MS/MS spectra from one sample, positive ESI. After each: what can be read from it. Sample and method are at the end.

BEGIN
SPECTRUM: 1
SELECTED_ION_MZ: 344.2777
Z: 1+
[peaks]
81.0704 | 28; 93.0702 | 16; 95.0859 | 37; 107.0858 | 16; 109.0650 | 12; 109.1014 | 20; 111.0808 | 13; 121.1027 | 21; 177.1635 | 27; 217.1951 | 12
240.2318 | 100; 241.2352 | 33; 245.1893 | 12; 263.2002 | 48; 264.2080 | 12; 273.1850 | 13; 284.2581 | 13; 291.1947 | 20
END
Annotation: Precursor loses C2H4O2 to 284.2581. Assigned ions: 263.2002 C17H27O2+, 240.2318 C15H30NO+, 95.0859 C7H11+. Ion formula probably C19H38NO4+. (p = 0.52). Eluted at 272 s.

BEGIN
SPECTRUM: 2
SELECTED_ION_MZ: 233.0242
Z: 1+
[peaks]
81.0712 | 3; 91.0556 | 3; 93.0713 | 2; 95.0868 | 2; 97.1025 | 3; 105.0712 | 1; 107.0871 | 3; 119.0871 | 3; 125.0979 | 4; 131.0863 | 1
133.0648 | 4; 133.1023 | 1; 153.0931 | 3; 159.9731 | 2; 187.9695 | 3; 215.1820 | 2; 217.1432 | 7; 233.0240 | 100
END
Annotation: Composition C9H11Cl2N2O+; not identified further. A better scan would help confirm this. Eluted at 241 s.

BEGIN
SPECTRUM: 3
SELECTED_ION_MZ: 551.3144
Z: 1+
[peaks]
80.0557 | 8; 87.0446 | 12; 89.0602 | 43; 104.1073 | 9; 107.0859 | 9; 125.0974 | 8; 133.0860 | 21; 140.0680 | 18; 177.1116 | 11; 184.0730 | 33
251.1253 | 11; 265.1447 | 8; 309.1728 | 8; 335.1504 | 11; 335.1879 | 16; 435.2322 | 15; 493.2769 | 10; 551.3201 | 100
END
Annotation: Fragments with one fitting formula: 133.0860 C6H13O3+, 107.0859 C8H11+, 104.1073 C5H14NO+, 89.0602 C4H9O2+, 87.0446 C4H7O2+. Possible markers: 133.0860 (polyethylene glycol unit), 104.1073 (choline), 89.0602 (polyethylene glycol unit). Eluted at 225 s.

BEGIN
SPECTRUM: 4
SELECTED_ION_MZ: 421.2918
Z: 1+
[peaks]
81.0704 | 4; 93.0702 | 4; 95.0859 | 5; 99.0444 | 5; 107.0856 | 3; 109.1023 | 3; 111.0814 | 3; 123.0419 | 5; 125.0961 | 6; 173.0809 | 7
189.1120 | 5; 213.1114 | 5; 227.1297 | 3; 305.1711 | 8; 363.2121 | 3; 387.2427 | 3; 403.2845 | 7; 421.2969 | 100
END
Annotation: Fragments with one fitting formula: 125.0961 C8H13O+, 99.0444 C5H7O2+, 95.0859 C7H11+, 93.0702 C7H9+, 81.0704 C6H9+. Eluted at 250 s.

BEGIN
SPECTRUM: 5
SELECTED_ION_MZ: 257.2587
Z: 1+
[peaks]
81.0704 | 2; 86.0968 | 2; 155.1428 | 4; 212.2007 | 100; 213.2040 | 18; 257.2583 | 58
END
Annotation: Precursor loses C2H7N to 212.2007. Fragments: 212.2007 C13H26NO+, 155.1428 C10H19O+. Likely N-[3-(dimethylamino)propyl]decanamide, CCCCCCCCCC(=O)NCCCN(C)C (C15H32N2O, [M+H]+). Likely class: Fatty Acyls. (p = 0.79). Eluted at 225 s.
Possible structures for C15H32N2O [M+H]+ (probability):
N-[3-(dimethylamino)propyl]decanamide, CCCCCCCCCC(=O)NCCCN(C)C: 79%
not listed: 21%

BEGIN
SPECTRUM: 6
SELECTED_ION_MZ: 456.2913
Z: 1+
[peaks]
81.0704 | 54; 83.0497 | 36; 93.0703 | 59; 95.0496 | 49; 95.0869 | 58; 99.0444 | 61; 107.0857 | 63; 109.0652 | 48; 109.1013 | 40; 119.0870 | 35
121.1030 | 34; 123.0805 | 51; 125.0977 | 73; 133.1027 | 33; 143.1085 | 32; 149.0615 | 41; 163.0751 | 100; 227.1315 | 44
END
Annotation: Ion formula probably C22H43NNaO7+. Another ion of the same compound would help confirm this. Eluted at 272 s.

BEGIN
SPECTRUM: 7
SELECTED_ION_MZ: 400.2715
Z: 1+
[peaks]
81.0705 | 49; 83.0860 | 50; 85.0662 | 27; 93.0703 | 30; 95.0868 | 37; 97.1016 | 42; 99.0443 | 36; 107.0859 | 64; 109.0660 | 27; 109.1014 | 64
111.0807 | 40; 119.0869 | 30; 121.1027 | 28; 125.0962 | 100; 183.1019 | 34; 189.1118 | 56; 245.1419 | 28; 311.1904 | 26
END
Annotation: Fragments with one fitting formula: 125.0962 C8H13O+, 109.1014 C8H13+, 107.0859 C8H11+, 83.0860 C6H11+, 81.0705 C6H9+. Eluted at 252 s.

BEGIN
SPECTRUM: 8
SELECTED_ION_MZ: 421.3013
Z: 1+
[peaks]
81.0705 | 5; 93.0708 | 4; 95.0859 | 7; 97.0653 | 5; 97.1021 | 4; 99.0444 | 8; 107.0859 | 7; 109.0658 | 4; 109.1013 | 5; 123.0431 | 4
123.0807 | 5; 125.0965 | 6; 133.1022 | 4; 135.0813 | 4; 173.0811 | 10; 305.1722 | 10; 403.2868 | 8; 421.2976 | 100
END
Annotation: Fragments with one fitting formula: 125.0965 C8H13O+, 109.1013 C8H13+, 107.0859 C8H11+, 99.0444 C5H7O2+, 95.0859 C7H11+. Eluted at 251 s.

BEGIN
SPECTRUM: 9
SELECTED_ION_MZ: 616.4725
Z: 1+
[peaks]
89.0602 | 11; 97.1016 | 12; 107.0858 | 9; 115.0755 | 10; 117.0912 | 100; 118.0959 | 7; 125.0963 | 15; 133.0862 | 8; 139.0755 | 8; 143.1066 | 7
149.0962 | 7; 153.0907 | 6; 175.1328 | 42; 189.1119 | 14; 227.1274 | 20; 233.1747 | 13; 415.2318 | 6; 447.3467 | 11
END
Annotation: Fragments with one fitting formula: 125.0963 C8H13O+, 117.0912 C6H13O2+, 115.0755 C6H11O2+, 97.1016 C7H13+, 89.0602 C4H9O2+. Eluted at 269 s.

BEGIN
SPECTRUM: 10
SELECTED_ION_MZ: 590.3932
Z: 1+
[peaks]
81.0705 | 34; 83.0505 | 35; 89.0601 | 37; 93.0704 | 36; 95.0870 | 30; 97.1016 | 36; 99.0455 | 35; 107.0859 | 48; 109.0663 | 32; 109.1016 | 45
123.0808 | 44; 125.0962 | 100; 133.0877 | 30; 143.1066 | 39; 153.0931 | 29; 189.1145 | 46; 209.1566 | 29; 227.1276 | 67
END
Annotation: Fragments with one fitting formula: 125.0962 C8H13O+, 123.0808 C8H11O+, 109.1016 C8H13+, 107.0859 C8H11+, 89.0601 C4H9O2+. Possible markers: 89.0601 (polyethylene glycol unit). Eluted at 261 s.

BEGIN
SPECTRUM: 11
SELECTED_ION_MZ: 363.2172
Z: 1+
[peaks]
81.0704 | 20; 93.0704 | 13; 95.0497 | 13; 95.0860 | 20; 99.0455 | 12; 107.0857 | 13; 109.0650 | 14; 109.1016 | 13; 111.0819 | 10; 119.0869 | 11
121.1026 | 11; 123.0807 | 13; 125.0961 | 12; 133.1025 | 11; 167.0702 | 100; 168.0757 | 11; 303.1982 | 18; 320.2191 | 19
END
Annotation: Fragments with one fitting formula: 109.1016 C8H13+, 109.0650 C7H9O+, 95.0860 C7H11+, 93.0704 C7H9+, 81.0704 C6H9+. Eluted at 239 s.

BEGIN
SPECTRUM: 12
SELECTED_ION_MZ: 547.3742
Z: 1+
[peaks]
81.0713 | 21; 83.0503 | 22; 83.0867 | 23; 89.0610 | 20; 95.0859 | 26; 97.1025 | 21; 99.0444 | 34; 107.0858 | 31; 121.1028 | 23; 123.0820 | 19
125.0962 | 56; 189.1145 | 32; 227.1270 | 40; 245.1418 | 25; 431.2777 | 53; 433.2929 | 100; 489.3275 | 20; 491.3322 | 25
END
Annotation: Fragments with one fitting formula: 125.0962 C8H13O+, 107.0858 C8H11+, 99.0444 C5H7O2+, 95.0859 C7H11+. Eluted at 272 s.

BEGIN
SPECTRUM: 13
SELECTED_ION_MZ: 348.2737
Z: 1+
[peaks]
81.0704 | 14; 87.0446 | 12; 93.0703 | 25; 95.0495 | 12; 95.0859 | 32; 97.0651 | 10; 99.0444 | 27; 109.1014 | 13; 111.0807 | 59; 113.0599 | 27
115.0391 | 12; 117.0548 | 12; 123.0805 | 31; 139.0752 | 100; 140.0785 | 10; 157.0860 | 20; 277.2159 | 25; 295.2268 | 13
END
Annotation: Fragments: 139.0752 C8H11O2+, 123.0805 C8H11O+, 113.0599 C6H9O2+, 111.0807 C7H11O+, 99.0444 C5H7O2+, 95.0859 C7H11+. Ion C18H38NO5+, likely [M+NH4]+ of C18H34O5; structure open. (p = 0.80). Eluted at 259 s.

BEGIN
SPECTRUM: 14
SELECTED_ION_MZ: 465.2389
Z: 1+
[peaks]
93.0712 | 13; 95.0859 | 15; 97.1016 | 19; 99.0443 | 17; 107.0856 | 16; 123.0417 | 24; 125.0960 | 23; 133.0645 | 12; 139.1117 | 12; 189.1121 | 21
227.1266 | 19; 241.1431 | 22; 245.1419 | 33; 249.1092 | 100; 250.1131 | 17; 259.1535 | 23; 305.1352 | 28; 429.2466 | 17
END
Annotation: Fragments with one fitting formula: 125.0960 C8H13O+, 107.0856 C8H11+, 99.0443 C5H7O2+, 97.1016 C7H13+, 95.0859 C7H11+. Eluted at 254 s.

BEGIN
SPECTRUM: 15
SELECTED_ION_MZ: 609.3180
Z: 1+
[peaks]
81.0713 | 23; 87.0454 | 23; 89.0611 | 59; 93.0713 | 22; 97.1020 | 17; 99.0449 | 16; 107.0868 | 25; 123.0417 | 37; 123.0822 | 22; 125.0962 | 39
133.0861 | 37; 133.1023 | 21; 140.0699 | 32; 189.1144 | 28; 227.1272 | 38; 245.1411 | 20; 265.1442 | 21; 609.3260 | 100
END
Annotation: Fragments with one fitting formula: 133.0861 C6H13O3+, 125.0962 C8H13O+, 99.0449 C5H7O2+, 97.1020 C7H13+. Possible markers: 133.0861 (polyethylene glycol unit). Eluted at 261 s.

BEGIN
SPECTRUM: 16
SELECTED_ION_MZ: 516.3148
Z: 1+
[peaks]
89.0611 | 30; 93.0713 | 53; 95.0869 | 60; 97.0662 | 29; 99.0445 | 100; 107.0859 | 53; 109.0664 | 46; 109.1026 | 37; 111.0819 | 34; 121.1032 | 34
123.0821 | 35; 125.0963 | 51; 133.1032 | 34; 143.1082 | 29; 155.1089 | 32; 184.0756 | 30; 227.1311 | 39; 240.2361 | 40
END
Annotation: Fragments with one fitting formula: 125.0963 C8H13O+, 107.0859 C8H11+, 99.0445 C5H7O2+. Eluted at 266 s.

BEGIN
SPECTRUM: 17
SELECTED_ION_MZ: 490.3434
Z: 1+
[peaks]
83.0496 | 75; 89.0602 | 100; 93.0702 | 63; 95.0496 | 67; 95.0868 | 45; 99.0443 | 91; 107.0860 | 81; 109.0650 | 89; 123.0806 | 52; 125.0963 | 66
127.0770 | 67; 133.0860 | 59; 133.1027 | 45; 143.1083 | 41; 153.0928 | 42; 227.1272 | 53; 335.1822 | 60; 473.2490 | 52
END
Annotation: Fragments with one fitting formula: 109.0650 C7H9O+, 107.0860 C8H11+, 99.0443 C5H7O2+, 89.0602 C4H9O2+, 83.0496 C5H7O+. Possible markers: 89.0602 (polyethylene glycol unit). Eluted at 219 s.

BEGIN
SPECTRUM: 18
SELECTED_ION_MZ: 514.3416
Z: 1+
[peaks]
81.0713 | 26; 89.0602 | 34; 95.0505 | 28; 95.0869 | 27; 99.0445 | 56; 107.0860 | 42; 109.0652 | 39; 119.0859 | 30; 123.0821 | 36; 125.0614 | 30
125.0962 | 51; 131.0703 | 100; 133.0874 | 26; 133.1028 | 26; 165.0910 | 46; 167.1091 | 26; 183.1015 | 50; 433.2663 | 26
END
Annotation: Fragments with one fitting formula: 131.0703 C6H11O3+, 125.0962 C8H13O+, 109.0652 C7H9O+, 107.0860 C8H11+, 99.0445 C5H7O2+. Eluted at 238 s.

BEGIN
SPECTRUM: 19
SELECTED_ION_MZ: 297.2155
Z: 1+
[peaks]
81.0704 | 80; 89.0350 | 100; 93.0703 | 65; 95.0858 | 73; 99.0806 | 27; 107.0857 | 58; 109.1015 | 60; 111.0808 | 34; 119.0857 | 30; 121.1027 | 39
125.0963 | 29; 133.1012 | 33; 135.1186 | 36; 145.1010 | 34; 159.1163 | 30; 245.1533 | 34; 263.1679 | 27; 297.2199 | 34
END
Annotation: Fragments with one fitting formula: 133.1012 C10H13+, 107.0857 C8H11+, 95.0858 C7H11+, 93.0703 C7H9+, 81.0704 C6H9+. Eluted at 236 s.

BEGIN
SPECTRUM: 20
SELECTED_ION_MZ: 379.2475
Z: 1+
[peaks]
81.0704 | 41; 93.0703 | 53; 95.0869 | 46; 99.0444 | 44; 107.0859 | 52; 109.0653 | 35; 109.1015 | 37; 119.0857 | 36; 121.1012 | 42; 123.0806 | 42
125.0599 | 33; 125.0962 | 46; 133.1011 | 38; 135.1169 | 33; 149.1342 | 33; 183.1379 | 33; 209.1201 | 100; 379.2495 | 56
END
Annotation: Ion C22H35O5+, likely [M+H]+ of C22H34O5; structure open. (p = 0.83). Eluted at 260 s.

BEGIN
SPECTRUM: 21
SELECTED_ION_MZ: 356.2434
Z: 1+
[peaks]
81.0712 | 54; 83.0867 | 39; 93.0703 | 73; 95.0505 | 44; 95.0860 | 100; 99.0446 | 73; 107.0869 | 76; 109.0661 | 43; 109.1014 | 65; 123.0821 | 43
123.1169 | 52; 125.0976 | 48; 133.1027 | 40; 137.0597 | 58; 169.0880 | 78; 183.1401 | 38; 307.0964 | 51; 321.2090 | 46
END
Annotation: Ion formula probably C19H34NO5+. A better scan would help confirm this. Eluted at 236 s.

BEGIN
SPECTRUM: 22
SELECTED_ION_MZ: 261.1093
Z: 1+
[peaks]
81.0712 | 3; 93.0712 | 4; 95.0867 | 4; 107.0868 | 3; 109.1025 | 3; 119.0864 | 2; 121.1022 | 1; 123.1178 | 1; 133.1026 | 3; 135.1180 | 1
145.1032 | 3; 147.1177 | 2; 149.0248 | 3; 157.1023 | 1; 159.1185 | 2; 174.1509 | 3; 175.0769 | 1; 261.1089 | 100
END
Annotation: Ion formula probably C13H18NaO4+. A better scan would help confirm this. Eluted at 218 s.

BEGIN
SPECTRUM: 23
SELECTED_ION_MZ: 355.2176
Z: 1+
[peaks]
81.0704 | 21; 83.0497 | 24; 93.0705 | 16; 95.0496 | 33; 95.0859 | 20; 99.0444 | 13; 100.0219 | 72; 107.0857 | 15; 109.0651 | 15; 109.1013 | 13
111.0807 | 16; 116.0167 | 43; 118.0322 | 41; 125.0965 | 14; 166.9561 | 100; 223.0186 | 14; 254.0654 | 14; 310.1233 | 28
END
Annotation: Fragments with one fitting formula: 95.0859 C7H11+, 95.0496 C6H7O+, 93.0705 C7H9+, 83.0497 C5H7O+, 81.0704 C6H9+. Eluted at 252 s.

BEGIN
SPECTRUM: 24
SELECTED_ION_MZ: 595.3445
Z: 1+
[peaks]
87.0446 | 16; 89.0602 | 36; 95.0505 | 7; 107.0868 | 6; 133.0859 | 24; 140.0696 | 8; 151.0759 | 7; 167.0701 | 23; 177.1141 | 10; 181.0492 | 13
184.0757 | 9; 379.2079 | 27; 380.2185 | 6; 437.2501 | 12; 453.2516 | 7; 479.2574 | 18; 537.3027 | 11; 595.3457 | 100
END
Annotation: Ion formula probably C27H56KO11+. Another ion of the same compound would help confirm this. (p = 0.63). Eluted at 217 s.

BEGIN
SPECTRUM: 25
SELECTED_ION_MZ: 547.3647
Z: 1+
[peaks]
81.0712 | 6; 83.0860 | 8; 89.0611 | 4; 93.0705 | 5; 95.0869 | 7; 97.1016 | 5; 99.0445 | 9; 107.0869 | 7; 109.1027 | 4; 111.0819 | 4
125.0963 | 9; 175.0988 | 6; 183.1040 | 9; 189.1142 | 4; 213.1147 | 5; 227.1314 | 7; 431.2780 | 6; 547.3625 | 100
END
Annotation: Fragments with one fitting formula: 125.0963 C8H13O+, 99.0445 C5H7O2+, 97.1016 C7H13+, 93.0705 C7H9+, 83.0860 C6H11+. Eluted at 265 s.

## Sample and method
Listed for the study as a whole: Homo sapiens, environmental samples
Acquired on: Orbitrap (Q-Exactive)
Study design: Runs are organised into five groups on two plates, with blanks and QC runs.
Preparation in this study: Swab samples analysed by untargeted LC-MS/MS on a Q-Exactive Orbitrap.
Material: swab
Repository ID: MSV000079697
